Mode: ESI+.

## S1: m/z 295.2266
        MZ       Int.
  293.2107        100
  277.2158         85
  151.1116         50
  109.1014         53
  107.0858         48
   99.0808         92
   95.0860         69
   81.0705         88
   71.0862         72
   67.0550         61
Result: Ion formula C18H31O3+; adduct and structure open. Confidence 1.00. tR 5.5 min.
Peak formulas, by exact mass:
  151.1116 C10H15O+ loss of C8H16O2
  109.1014 C8H13+ loss of C10H18O3
  107.0858 C8H11+ loss of C10H20O3
  99.0808 C6H11O+ loss of C12H20O2
  95.0860 C7H11+
  81.0705 C6H9+
  71.0862 C5H11+
  67.0550 C5H7+

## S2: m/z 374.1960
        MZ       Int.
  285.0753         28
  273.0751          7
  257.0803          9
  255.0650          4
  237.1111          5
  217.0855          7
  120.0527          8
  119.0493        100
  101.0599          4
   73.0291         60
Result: C21H28NO5+; most likely C21H24O5 as [M+NH4]+. No structure assigned. Confidence 0.78. tR 5.6 min.
Peak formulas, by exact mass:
  217.0855 C13H13O3+ loss of C8H15NO2
  119.0493 C8H7O+
  101.0599 C5H9O2+
  73.0291 C3H5O2+

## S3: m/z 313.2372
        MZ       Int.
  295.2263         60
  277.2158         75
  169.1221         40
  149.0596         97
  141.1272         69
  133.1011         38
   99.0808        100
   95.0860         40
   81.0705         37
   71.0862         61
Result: C18H33O4+; most likely C18H32O4 as [M+H]+. No structure assigned. Confidence 0.79. tR 5.6 min.
Peak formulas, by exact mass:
  169.1221 C10H17O2+ loss of C8H16O2
  149.0596 C9H9O2+ loss of C9H24O2
  141.1272 C9H17O+ loss of C9H16O3
  133.1011 C10H13+ loss of C8H20O4
  99.0808 C6H11O+
  95.0860 C7H11+
  81.0705 C6H9+
  71.0862 C5H11+

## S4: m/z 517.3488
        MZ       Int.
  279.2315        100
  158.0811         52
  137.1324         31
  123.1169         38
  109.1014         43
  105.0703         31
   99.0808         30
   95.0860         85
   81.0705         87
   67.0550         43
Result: Small ions: 158.0811 C7H12NO3+, 137.1324 C10H17+, 123.1169 C9H15+, 109.1014 C8H13+, 105.0703 C8H9+, 99.0808 C6H11O+, 95.0860 C7H11+, 81.0705 C6H9+. tR 5.7 min.

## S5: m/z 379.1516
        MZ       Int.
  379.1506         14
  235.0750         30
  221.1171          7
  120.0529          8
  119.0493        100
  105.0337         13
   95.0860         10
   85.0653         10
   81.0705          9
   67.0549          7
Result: Ion formula probably C21H24NaO5+. This ion alone may not settle the call. Confidence 0.51. tR 5.7 min.
Peak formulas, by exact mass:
  379.1506 precursor
  235.0750 C16H11O2+ loss of C5H13NaO3
  221.1171 C13H17O3+ loss of C8H7NaO2
  119.0493 C8H7O+
  105.0337 C7H5O+
  95.0860 C7H11+
  85.0653 C5H9O+
  81.0705 C6H9+
  67.0549 C5H7+

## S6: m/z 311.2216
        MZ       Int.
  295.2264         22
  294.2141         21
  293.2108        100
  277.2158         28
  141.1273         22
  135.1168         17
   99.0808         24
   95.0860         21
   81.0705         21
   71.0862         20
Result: Ion formula C18H31O4+; adduct and structure open. Confidence 1.00. tR 5.7 min.
Structure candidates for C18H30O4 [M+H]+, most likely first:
  12-[(Z)-1-hydroxyhex-3-enoxy]dodeca-9,11-dienoic acid, CCC=CCC(O)OC=CC=CCCCCCCCC(=O)O: 0.06
  other: 0.94
Peak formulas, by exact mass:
  141.1273 C9H17O+ loss of C9H14O3
  135.1168 C10H15+ loss of C8H16O4
  99.0808 C6H11O+
  95.0860 C7H11+
  81.0705 C6H9+
  71.0862 C5H11+

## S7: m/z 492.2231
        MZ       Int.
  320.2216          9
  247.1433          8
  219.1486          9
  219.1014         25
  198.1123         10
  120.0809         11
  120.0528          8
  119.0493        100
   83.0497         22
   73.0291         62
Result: Small ions: 120.0809 C8H10N+, 83.0497 C5H7O+. tR 5.7 min.

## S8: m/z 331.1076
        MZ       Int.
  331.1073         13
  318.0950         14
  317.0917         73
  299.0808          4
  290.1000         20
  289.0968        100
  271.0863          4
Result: C20H15N2O3+; most likely C20H14N2O3 as [M+H]+. No structure assigned. tR 5.8 min.

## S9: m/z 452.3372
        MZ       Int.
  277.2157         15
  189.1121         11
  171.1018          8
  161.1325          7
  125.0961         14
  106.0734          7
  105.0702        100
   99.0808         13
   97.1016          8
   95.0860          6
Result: Tentative formulas, best first: C26H46NO5+ 0.77. If C26H46NO5+: assigned ions: 189.1121 C9H17O4+, 171.1018 C9H15O3+, 161.1325 C12H17+, 125.0961 C8H13O+, 105.0702 C8H9+, 99.0808 C6H11O+, 97.1016 C7H13+, 95.0860 C7H11+. tR 5.9 min.

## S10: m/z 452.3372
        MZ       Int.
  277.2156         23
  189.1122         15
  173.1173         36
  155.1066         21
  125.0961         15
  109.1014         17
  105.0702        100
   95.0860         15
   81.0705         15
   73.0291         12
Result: Ion formula probably C26H46NO5+. This spectrum alone may not be enough to confirm it. Confidence 0.52. tR 6.0 min.
Structure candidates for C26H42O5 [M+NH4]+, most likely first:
  CC(=O)OC1CC2C(CCC3CC(O)CCC32C)C2CCC(C(C)CCC(=O)O)C12C: 0.07
  CC(=O)OC1CC2CC(O)CCC2(C)C2CCC3(C)C(C(C)CCC(=O)O)CCC3C12: 0.07
  other: 0.86
Peak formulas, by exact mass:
  189.1122 C9H17O4+
  173.1173 C9H17O3+
  155.1066 C9H15O2+
  125.0961 C8H13O+
  109.1014 C8H13+
  105.0702 C8H9+
  95.0860 C7H11+
  81.0705 C6H9+
  73.0291 C3H5O2+

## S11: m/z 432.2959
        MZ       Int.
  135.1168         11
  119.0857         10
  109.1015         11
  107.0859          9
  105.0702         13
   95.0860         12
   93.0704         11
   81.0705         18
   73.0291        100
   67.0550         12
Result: Ion formula probably C22H42NO7+. Class: Carboxylic acids and derivatives. A better scan would help confirm this. Confidence 0.87. tR 6.0 min.
Peak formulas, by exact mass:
  135.1168 C10H15+
  119.0857 C9H11+
  109.1015 C8H13+
  107.0859 C8H11+
  105.0702 C8H9+
  95.0860 C7H11+
  93.0704 C7H9+
  81.0705 C6H9+
  73.0291 C3H5O2+
  67.0550 C5H7+

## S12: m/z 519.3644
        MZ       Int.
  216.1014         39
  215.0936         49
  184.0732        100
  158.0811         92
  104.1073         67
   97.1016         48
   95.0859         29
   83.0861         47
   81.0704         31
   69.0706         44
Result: Small ions: 158.0811 C7H12NO3+, 104.1073 C5H14NO+, 97.1016 C7H13+, 95.0859 C7H11+, 83.0861 C6H11+, 81.0704 C6H9+. Commonly read as 104.1073 (choline), though other structures fit. tR 6.1 min.

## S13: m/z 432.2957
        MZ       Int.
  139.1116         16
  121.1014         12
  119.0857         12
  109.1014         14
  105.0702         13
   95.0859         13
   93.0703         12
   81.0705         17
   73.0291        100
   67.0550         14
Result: Ion formula probably C22H42NO7+. A better scan would help confirm this. Confidence 0.89. tR 6.1 min.
Peak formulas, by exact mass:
  139.1116 C9H15O+
  121.1014 C9H13+
  119.0857 C9H11+
  109.1014 C8H13+
  105.0702 C8H9+
  95.0859 C7H11+
  93.0703 C7H9+
  81.0705 C6H9+
  73.0291 C3H5O2+
  67.0550 C5H7+

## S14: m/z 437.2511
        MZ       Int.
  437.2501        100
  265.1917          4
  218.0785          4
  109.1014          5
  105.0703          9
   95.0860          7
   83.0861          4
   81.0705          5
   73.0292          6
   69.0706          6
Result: Small ions: 109.1014 C8H13+, 105.0703 C8H9+, 95.0860 C7H11+, 83.0861 C6H11+, 81.0705 C6H9+. tR 6.1 min.

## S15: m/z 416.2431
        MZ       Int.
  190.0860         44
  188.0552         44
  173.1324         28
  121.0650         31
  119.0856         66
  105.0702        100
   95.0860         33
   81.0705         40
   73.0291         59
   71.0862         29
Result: Ion formula probably C24H34NO5+. Confidence 0.80. tR 6.1 min.
Peak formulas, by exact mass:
  190.0860 C11H12NO2+
  188.0552 C7H10NO5+
  173.1324 C13H17+
  121.0650 C8H9O+
  119.0856 C9H11+
  105.0702 C8H9+
  95.0860 C7H11+
  81.0705 C6H9+
  73.0291 C3H5O2+
  71.0862 C5H11+

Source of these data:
Organisms in the study include: Alternaria sp. CIGOM4, Penicillium echinulatum CONTIG4, Biatriospora sp. CIGOM2, Penicillium sp. CIGOM10
MS platform: Q Exactive Plus
Study design: Fungal strains from deep-sea sediments of the Gulf of Mexico were grown on rice medium under different temperature and light conditions (OSMAC) to explore chemical diversity and antimicrobial potential. Extracts were profiled by LC-MS/MS and molecular networking.
Sample: material: fungal solid rice culture extract; extract: methanol-chloroform 1:1, defatted with hexane
Project: SELECTED DEEP SEA SEDIMENT FUNGI CIGOM 20211012
